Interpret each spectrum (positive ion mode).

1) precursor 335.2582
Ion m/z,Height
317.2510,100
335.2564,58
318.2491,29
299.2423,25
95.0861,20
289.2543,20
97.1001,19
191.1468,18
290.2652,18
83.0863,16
Tentative composition C21H35O3+. Observed at 9.8 min.

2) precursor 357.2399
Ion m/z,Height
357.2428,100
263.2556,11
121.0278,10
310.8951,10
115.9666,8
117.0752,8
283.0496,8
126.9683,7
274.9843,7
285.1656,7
Tentative composition C21H34NaO3+. This ion alone may not settle the call. Observed at 9.8 min.

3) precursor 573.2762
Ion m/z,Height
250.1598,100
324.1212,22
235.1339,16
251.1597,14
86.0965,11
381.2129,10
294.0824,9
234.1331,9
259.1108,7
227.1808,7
Small ions: 86.0965 C5H12N+. Formula: undetermined. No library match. Observed at 9.9 min.

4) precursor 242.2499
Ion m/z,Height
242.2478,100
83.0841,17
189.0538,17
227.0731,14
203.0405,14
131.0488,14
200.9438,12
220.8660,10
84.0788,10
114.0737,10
Tentative composition C15H32NO+. This scan alone may not settle the call. Observed at 10.0 min.

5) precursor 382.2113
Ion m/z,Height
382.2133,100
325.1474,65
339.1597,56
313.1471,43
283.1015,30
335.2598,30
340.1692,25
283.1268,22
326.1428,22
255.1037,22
Tentative composition C24H29O4+. The selected precursor is its M+1 isotope peak. Observed at 10.2 min.

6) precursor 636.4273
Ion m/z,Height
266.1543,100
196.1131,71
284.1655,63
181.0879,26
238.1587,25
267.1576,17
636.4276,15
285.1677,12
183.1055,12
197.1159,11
Tentative formulas, best first: C39H58NO6+ (94% of fragment height); C36H62NO6S+ (97% of fragment height). If right, neutral C39H57NO6, [M+H]+. Under C39H58NO6+: peaks explained: 284.1655 C18H22NO2+, 266.1543 C18H20NO+, 238.1587 C17H20N+, 196.1131 C14H14N+. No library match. Observed at 10.2 min.

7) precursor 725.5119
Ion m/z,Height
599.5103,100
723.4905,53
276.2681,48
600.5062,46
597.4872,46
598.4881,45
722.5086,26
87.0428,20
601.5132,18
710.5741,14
Likely formula C41H73O8P ([M+H]+, ion C41H74O8P+). Observed at 11.9 min.

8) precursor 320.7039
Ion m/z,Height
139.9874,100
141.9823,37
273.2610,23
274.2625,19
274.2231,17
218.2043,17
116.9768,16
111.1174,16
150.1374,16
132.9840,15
Small ions: 111.1174 C8H15+. Formula: undetermined. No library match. Observed at 11.9 min.

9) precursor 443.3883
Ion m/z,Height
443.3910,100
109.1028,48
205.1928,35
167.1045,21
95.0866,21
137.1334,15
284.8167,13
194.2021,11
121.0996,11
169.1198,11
Tentative composition C30H51O2+. This scan alone may not settle the call. Observed at 12.5 min.

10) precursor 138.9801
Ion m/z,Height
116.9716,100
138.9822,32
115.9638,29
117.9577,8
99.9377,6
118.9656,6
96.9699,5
Reads as inorganic or metal-containing ion. Observed at 14.7 min.

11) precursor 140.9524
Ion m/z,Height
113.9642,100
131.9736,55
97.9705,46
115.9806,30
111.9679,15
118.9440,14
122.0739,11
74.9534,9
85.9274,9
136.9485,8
Reads as inorganic or metal-containing ion. Observed at 15.0 min.

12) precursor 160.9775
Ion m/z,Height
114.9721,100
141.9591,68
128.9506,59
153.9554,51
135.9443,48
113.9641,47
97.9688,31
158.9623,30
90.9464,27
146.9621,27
Mass differences fit CH4O to 128.9506, CH2O2 to 114.9721. Formula: undetermined. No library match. Observed at 15.0 min.

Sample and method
Organism or sample type: Citrus sinensis
Acquired on: maXis 4G
Preparation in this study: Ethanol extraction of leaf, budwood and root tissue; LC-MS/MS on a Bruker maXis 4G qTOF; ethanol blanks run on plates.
Genotype: rootstock Swingle
Setting: orchard grove
Strain: Valencia scion
Material: Roots
Health: Sick
Disease rating: 4.5
Extract: ethanol
Dataset: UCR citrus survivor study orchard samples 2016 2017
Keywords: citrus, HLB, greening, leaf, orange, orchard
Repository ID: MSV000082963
